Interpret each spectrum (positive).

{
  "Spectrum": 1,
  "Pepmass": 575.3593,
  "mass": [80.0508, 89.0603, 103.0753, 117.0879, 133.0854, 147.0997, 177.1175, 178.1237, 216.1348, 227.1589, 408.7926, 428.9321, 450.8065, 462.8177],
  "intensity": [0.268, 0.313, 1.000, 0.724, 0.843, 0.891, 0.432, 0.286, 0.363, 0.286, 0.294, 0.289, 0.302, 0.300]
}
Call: By mass alone: 89.0603 C4H9O2+, 80.0508 C5H6N+. Commonly read as 89.0603 (polyethylene glycol unit), though other structures fit. Retention time: 5.3 min.

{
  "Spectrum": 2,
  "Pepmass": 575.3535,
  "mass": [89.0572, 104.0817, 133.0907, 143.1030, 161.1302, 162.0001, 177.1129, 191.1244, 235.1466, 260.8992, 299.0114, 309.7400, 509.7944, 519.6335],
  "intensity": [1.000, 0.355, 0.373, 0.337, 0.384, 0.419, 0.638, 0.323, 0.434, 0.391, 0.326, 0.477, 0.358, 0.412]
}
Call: By mass alone: 104.0817 C3H10N3O+. Retention time: 5.3 min.

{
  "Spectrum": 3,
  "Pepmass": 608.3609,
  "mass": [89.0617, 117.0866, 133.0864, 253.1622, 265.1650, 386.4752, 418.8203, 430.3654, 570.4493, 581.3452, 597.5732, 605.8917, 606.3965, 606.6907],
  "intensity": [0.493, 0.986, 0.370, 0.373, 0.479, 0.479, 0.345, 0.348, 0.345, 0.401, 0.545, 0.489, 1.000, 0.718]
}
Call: Mass differences fit HCN to 581.3452. By mass alone: 89.0617 C4H9O2+. Commonly read as 89.0617 (polyethylene glycol unit), though other structures fit. Retention time: 5.3 min.

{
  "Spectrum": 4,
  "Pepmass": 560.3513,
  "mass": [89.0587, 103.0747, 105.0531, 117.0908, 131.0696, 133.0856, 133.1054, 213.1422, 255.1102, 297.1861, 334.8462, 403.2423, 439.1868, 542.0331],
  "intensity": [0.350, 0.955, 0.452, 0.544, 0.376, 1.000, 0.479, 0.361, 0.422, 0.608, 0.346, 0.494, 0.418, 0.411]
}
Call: By mass alone: 105.0531 C4H9O3+, 89.0587 C4H9O2+. Commonly read as 89.0587 (polyethylene glycol unit), though other structures fit. Retention time: 5.5 min.

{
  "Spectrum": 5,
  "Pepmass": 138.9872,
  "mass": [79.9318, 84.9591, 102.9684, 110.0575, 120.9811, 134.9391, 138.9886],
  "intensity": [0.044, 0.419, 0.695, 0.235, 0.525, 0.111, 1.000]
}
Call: Ion formula probably C3H7O2S2+. A better scan would help confirm this. Retention time: 5.7 min.

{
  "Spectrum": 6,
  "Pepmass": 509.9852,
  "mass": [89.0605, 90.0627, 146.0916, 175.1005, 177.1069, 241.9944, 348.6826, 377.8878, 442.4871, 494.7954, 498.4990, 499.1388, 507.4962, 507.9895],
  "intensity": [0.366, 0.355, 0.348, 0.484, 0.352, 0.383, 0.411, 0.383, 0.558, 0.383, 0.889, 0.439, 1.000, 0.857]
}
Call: By mass alone: 89.0605 C4H9O2+. Commonly read as 89.0605 (polyethylene glycol unit), though other structures fit. Retention time: 5.7 min.

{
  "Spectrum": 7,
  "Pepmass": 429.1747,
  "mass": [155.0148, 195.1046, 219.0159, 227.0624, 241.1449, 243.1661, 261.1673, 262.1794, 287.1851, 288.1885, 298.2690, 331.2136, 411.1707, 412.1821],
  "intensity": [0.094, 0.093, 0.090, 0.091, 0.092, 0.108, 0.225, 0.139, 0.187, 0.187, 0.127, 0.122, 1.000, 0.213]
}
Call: Formula candidates: C24H30ClN2OS+ 0.08. Retention time: 6.0 min.

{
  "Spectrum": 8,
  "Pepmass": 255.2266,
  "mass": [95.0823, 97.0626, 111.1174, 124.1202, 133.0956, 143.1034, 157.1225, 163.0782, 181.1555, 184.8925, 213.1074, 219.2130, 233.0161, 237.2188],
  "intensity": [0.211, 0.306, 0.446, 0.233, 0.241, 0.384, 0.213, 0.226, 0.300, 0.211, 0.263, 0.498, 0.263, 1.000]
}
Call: Unassigned. Retention time: 6.0 min.

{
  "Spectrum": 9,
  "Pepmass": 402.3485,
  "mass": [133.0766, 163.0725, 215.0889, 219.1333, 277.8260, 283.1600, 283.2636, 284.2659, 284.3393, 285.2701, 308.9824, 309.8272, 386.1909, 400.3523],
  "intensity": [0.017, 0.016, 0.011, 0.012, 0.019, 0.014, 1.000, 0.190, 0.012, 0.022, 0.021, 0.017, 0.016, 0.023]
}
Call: Formula candidates: C25H44N3O+ 0.08. Retention time: 6.1 min.

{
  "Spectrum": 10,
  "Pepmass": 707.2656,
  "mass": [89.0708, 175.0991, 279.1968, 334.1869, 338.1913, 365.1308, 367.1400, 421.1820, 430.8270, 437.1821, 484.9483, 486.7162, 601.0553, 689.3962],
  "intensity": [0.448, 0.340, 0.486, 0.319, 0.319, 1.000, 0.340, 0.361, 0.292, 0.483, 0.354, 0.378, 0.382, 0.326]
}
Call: By mass alone: 89.0708 C3H9N2O+. Formula candidates: C38H39N6O6S+ 0.16. Retention time: 6.1 min.

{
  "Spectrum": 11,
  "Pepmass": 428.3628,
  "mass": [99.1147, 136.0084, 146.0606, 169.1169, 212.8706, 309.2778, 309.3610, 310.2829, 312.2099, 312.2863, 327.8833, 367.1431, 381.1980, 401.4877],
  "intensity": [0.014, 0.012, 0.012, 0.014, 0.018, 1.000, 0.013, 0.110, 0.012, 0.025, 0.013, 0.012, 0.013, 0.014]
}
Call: Formula candidates: C27H46N3O+ 0.14. Retention time: 6.2 min.

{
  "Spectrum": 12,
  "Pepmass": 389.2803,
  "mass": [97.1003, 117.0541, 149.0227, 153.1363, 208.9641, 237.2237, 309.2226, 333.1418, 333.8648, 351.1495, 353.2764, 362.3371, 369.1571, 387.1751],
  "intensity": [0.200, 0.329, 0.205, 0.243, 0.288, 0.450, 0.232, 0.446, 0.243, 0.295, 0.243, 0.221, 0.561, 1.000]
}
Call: By mass alone: 117.0541 C5H9O3+, 97.1003 C7H13+. Retention time: 6.2 min.

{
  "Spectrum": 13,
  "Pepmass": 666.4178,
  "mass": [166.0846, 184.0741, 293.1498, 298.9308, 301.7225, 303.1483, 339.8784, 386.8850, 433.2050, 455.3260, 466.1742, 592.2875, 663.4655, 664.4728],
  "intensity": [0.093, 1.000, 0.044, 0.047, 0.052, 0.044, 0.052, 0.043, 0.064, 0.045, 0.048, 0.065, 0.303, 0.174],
  "label": ["C9H12NO2+", "", "C13H26O5P+", "", "", "", "", "", "", "", "", "", "", ""]
}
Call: Ion formula probably C36H61NO8P+. A better scan would help confirm this. Estimated probability 0.71. Retention time: 6.5 min.

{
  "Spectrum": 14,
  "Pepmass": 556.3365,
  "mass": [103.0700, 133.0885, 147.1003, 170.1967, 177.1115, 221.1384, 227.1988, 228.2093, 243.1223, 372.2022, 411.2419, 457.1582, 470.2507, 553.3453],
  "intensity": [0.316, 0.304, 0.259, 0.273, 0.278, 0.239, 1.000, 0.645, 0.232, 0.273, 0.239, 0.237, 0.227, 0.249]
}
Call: Not annotated. Retention time: 6.5 min.

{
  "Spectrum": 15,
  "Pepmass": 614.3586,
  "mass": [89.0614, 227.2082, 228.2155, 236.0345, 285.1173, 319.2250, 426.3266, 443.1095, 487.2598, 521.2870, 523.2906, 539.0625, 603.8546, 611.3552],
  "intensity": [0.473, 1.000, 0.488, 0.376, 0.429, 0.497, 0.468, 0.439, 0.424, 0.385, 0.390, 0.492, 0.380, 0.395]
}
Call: Mass differences fit C3H9NO2 to 523.2906. By mass alone: 89.0614 C4H9O2+. Commonly read as 89.0614 (polyethylene glycol unit), though other structures fit. Retention time: 6.5 min.

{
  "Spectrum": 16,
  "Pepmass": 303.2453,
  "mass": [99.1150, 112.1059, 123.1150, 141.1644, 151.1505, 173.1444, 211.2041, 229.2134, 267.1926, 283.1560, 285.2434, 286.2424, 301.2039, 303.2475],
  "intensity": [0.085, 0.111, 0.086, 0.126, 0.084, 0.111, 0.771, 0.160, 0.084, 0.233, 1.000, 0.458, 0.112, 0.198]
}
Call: By mass alone: 141.1644 C10H21+, 99.1150 C7H15+. Retention time: 6.5 min.

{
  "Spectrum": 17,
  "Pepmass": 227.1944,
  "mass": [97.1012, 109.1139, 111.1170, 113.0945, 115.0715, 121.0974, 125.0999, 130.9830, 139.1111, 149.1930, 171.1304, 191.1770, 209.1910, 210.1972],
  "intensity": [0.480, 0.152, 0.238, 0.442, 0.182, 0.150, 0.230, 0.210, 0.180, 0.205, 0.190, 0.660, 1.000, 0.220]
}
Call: Mass differences fit C4H8 to 171.1304. Retention time: 6.5 min.

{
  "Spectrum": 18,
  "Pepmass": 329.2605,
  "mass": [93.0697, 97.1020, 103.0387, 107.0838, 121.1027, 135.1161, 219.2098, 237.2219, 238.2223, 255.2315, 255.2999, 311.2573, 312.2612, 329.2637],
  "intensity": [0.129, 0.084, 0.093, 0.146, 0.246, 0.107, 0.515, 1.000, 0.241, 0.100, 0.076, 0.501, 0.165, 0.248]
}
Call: By mass alone: 121.1027 C9H13+, 103.0387 C4H7O3+, 97.1020 C7H13+. Retention time: 6.8 min.

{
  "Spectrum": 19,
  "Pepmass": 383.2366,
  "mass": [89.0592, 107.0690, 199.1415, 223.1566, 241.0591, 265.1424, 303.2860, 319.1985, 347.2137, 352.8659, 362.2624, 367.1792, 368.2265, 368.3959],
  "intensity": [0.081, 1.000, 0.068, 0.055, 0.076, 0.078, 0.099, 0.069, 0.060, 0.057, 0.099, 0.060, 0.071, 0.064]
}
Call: By mass alone: 107.0690 C4H11O3+, 89.0592 C4H9O2+. Retention time: 6.9 min.

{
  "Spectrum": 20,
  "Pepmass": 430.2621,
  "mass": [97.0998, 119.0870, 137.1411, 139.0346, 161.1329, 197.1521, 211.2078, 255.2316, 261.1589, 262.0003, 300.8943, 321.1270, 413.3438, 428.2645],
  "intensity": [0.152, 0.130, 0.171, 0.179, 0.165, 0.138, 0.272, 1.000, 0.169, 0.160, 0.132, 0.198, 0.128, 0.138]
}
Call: By mass alone: 97.0998 C7H13+. Formula candidates: C25H36NO5+ 0.10. Retention time: 7.2 min.

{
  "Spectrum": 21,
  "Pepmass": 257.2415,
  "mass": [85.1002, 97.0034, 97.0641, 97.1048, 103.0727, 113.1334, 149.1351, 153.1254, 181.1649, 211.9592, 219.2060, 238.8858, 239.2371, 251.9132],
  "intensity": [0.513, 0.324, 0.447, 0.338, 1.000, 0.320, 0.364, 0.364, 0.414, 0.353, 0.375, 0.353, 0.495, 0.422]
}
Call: Unassigned. Retention time: 7.6 min.

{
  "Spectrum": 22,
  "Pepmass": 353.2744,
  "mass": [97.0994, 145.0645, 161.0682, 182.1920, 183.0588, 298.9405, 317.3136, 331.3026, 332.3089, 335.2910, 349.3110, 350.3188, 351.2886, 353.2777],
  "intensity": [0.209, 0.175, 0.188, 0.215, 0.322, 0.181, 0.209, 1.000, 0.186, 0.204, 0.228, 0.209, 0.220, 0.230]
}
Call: By mass alone: 97.0994 C7H13+. Retention time: 8.0 min.

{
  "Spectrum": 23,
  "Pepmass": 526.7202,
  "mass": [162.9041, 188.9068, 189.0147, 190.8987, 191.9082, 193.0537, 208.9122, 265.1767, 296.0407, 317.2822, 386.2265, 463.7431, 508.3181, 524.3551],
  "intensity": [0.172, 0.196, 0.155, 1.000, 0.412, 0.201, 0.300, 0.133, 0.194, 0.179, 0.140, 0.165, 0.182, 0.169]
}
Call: Likely inorganic or metal-containing ion. A better scan would help confirm this. Estimated probability 0.64. Retention time: 8.9 min.

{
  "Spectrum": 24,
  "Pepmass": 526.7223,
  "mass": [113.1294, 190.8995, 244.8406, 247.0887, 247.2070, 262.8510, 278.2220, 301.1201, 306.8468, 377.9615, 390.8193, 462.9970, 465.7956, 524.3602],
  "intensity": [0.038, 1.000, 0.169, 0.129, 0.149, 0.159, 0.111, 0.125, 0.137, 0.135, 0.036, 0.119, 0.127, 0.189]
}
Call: Likely inorganic or metal-containing ion. A better scan would help confirm this. Estimated probability 0.68. Retention time: 9.4 min.

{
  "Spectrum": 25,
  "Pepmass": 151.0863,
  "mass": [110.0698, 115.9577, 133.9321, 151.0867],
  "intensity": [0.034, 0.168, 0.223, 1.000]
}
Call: Ion formula probably C8H11N2O+. Retention time: 9.7 min.

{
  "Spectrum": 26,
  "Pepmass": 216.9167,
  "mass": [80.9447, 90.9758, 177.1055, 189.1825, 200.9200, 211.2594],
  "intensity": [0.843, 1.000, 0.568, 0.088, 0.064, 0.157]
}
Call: Likely inorganic or metal-containing ion. Estimated probability 0.80. Retention time: 9.7 min.

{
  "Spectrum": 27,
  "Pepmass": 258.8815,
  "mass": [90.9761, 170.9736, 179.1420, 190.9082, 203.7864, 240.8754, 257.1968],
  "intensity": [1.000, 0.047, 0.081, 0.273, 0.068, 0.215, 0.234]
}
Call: Likely inorganic or metal-containing ion. A better scan would help confirm this. Estimated probability 0.78. Retention time: 9.8 min.

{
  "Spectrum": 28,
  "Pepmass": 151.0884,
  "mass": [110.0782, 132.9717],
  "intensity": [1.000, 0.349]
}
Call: Ion formula probably C8H11N2O+. A better scan would help confirm this. Retention time: 9.8 min.

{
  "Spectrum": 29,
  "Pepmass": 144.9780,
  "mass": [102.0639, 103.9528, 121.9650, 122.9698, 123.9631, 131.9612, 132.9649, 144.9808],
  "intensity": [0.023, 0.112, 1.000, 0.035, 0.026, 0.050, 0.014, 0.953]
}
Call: Likely inorganic or metal-containing ion. Estimated probability 0.80. Retention time: 9.9 min.

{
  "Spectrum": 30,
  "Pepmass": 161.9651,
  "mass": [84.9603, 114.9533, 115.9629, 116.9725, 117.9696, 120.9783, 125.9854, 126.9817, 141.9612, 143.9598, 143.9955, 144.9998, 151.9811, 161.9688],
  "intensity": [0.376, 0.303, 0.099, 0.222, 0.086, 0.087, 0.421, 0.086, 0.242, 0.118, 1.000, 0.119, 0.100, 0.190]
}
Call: Likely inorganic or metal-containing ion. A better scan would help confirm this. Estimated probability 0.74. Retention time: 10.0 min.

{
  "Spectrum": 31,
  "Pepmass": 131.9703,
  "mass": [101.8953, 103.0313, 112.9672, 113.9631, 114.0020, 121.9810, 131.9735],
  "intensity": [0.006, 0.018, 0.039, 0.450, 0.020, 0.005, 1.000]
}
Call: Likely inorganic or metal-containing ion. A better scan would help confirm this. Estimated probability 0.78. Retention time: 10.0 min.

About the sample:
Organism: Homo sapiens
Mass spectrometer: maXis
Preparation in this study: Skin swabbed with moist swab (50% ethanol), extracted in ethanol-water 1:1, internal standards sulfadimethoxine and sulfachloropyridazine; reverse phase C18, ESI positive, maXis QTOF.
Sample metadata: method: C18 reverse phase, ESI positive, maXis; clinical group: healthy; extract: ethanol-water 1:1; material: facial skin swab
Data set: Shiseido skin samples
